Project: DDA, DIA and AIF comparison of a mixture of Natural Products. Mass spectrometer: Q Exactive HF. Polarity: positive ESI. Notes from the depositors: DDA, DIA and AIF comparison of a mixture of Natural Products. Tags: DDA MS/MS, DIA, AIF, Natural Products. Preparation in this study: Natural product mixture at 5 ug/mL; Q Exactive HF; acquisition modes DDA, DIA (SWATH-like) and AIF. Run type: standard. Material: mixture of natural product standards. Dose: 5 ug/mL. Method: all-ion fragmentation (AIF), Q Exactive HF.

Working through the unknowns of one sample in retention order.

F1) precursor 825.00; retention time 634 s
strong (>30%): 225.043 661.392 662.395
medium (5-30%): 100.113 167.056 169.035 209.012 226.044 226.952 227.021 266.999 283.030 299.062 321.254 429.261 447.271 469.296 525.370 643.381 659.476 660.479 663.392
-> Low-mass fragments fit 100.113 C6H14N+. Formula: undetermined. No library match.

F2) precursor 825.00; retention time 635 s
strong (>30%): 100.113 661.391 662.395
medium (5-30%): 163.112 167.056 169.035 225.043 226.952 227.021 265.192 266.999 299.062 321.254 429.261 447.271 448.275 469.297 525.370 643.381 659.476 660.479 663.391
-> Low-mass fragments fit 163.112 C11H15O+, 100.113 C6H14N+. Formula: undetermined. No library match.

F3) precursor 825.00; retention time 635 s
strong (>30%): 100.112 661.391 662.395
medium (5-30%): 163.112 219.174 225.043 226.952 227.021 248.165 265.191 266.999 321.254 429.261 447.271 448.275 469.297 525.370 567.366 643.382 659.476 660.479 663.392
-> Low-mass fragments fit 163.112 C11H15O+, 100.112 C6H14N+. Formula: undetermined. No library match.

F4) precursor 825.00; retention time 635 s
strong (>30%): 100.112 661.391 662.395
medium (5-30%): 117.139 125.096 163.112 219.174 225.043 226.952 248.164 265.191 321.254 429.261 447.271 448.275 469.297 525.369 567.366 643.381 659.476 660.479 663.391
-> Low-mass fragments fit 163.112 C11H15O+, 125.096 C8H13O+, 117.139 C6H17N2+, 100.112 C6H14N+. Formula: undetermined. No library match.

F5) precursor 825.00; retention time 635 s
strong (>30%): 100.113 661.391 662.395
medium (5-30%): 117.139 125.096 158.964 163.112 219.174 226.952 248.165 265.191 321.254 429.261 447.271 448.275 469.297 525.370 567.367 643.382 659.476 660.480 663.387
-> Low-mass fragments fit 163.112 C11H15O+, 125.096 C8H13O+, 117.139 C6H17N2+, 100.113 C6H14N+. Formula: undetermined. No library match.

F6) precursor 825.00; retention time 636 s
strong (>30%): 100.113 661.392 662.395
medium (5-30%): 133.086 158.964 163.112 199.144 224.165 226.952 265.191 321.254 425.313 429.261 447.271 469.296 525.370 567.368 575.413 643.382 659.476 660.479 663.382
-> Low-mass fragments fit 163.112 C11H15O+, 133.086 C6H13O3+, 100.113 C6H14N+. Formula: undetermined. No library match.

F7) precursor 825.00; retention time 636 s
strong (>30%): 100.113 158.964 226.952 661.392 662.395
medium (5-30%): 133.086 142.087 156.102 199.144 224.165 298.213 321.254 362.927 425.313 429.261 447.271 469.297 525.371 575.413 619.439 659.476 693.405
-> Low-mass fragments fit 156.102 C8H14NO2+, 142.087 C7H12NO2+, 133.086 C6H13O3+, 100.113 C6H14N+. Formula: undetermined. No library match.

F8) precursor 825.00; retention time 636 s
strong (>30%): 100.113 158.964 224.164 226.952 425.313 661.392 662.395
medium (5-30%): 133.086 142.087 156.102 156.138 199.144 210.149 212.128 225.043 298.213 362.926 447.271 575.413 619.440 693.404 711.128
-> Low-mass fragments fit 156.138 C9H18NO+, 156.102 C8H14NO2+, 142.087 C7H12NO2+, 133.086 C6H13O3+, 100.113 C6H14N+. Formula: undetermined. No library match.

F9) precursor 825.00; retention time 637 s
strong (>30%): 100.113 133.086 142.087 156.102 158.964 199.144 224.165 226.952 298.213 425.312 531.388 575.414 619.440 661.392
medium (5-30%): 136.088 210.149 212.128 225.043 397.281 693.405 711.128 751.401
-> Low-mass fragments fit 156.102 C8H14NO2+, 142.087 C7H12NO2+, 136.088 C7H10N3+, 133.086 C6H13O3+, 100.113 C6H14N+. Formula: undetermined. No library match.

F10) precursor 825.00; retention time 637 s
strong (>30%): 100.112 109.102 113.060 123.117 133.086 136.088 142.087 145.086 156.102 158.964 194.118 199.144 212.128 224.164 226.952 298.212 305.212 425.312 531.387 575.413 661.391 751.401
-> Low-mass fragments fit 156.102 C8H14NO2+, 145.086 C7H13O3+, 142.087 C7H12NO2+, 133.086 C6H13O3+, 123.117 C9H15+, 113.060 C6H9O2+, 109.102 C8H13+, 100.112 C6H14N+. Formula: undetermined. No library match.

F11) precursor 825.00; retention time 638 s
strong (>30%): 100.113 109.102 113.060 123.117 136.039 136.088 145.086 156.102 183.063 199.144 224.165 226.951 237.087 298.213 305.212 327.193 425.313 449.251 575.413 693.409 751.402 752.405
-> Low-mass fragments fit 156.102 C8H14NO2+, 145.086 C7H13O3+, 123.117 C9H15+, 113.060 C6H9O2+, 109.102 C8H13+, 100.113 C6H14N+. Formula: undetermined. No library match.

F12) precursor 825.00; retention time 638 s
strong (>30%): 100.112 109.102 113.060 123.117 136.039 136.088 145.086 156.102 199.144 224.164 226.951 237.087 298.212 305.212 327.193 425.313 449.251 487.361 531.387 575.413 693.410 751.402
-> Low-mass fragments fit 156.102 C8H14NO2+, 145.086 C7H13O3+, 123.117 C9H15+, 113.060 C6H9O2+, 109.102 C8H13+, 100.112 C6H14N+. Formula: undetermined. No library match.

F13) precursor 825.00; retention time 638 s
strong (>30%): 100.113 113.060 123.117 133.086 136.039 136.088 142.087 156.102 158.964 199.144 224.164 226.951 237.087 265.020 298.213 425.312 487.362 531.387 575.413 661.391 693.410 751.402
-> Low-mass fragments fit 156.102 C8H14NO2+, 142.087 C7H12NO2+, 133.086 C6H13O3+, 123.117 C9H15+, 113.060 C6H9O2+, 100.113 C6H14N+. Formula: undetermined. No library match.

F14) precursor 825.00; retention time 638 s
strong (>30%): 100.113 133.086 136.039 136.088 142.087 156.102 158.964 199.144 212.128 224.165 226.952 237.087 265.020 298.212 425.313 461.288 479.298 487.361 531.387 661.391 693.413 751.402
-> Low-mass fragments fit 156.102 C8H14NO2+, 142.087 C7H12NO2+, 136.088 C7H10N3+, 133.086 C6H13O3+, 100.113 C6H14N+. Formula: undetermined. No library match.

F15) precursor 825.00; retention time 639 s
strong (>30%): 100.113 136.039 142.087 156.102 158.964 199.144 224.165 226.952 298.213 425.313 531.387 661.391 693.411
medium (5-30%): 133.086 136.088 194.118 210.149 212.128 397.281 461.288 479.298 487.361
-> Low-mass fragments fit 156.102 C8H14NO2+, 142.087 C7H12NO2+, 136.088 C7H10N3+, 133.086 C6H13O3+, 100.113 C6H14N+. Formula: undetermined. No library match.

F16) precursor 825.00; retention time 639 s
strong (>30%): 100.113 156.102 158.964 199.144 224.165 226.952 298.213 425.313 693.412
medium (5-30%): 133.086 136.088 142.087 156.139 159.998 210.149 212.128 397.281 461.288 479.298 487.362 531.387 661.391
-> Low-mass fragments fit 156.139 C9H18NO+, 156.102 C8H14NO2+, 142.087 C7H12NO2+, 136.088 C7H10N3+, 133.086 C6H13O3+, 100.113 C6H14N+. Formula: undetermined. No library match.

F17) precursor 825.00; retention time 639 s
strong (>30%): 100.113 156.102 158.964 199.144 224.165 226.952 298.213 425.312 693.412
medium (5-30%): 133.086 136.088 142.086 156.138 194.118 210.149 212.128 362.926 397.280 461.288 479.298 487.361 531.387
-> Low-mass fragments fit 156.138 C9H18NO+, 156.102 C8H14NO2+, 142.086 C7H12NO2+, 133.086 C6H13O3+, 100.113 C6H14N+. Formula: undetermined. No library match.

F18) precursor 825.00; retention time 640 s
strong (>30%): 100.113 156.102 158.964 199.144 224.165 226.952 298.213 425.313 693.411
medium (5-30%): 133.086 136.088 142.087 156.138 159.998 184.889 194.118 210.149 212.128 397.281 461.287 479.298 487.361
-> Low-mass fragments fit 156.138 C9H18NO+, 156.102 C8H14NO2+, 142.087 C7H12NO2+, 133.086 C6H13O3+, 100.113 C6H14N+. Formula: undetermined. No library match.

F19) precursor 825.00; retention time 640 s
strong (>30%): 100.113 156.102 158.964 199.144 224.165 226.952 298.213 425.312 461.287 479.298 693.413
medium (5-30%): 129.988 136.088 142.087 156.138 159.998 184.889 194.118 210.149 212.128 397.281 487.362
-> Low-mass fragments fit 156.138 C9H18NO+, 156.102 C8H14NO2+, 142.087 C7H12NO2+, 100.113 C6H14N+. Formula: undetermined. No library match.

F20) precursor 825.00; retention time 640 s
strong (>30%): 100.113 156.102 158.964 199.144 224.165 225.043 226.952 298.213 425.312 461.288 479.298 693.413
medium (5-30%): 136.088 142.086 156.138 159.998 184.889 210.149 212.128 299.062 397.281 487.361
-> Low-mass fragments fit 156.138 C9H18NO+, 156.102 C8H14NO2+, 142.086 C7H12NO2+, 136.088 C7H10N3+, 100.113 C6H14N+. Formula: undetermined. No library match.

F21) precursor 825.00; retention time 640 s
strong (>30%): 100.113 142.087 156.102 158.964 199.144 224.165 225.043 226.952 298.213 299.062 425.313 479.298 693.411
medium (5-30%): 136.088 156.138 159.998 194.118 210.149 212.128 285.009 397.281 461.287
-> Low-mass fragments fit 156.138 C9H18NO+, 156.102 C8H14NO2+, 142.087 C7H12NO2+, 136.088 C7H10N3+, 100.113 C6H14N+. Formula: undetermined. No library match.

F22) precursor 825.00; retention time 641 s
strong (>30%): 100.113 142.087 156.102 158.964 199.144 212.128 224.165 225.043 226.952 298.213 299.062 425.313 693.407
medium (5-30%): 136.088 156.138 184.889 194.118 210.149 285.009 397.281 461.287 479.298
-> Low-mass fragments fit 156.138 C9H18NO+, 156.102 C8H14NO2+, 142.087 C7H12NO2+, 100.113 C6H14N+. Formula: undetermined. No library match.
